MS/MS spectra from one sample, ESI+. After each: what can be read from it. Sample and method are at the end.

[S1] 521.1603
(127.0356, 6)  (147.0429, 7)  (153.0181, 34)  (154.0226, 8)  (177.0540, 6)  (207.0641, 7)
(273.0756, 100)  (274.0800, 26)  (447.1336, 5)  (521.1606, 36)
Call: C23H30NaO12+; most likely C23H30O12 as [M+Na]+. No structure assigned. A better scan would help confirm this. RT 199 s.
Fragment ions: 147.0429 C7H8NaO2+; 153.0181 C7H5O4+; 207.0641 C9H12NaO4+; 447.1336 C22H23O10+ (loss of CH7NaO2); 521.1606 precursor

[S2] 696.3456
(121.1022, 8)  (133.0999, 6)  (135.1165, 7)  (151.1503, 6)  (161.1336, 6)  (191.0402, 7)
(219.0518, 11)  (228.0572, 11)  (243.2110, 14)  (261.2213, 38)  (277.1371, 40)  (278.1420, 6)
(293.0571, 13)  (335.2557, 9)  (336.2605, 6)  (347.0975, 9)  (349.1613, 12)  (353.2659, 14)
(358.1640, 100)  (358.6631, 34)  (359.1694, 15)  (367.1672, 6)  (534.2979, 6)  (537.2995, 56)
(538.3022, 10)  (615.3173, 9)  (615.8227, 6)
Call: Small ions: 161.1336 C12H17+, 121.1022 C9H13+. RT 312 s.

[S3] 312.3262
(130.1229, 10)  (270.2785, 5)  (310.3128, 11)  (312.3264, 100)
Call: C20H42NO+; most likely C20H41NO as [M+H]+. No structure assigned. RT 498 s.
Fragment ions: 130.1229 C7H16NO+ (loss of C13H26); 270.2785 C17H36NO+ (loss of C3H6); 312.3264 precursor

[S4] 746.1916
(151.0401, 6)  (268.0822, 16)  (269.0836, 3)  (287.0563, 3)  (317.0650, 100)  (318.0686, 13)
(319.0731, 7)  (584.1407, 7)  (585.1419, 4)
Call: Formula candidates: C27H41NO21P+ 0.16; C32H37NNaO18+ 0.10. RT 171 s.

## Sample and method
Organism or sample type: Capsicum annuum
Acquired on: maXis
Preparation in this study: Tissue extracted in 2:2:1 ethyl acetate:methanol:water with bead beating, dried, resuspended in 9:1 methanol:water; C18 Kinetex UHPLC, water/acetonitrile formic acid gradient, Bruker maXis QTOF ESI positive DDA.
Run details: method: maXis QTOF, C18, positive mode; material: dry fruit
Dataset: 3D Nightshade MaXis
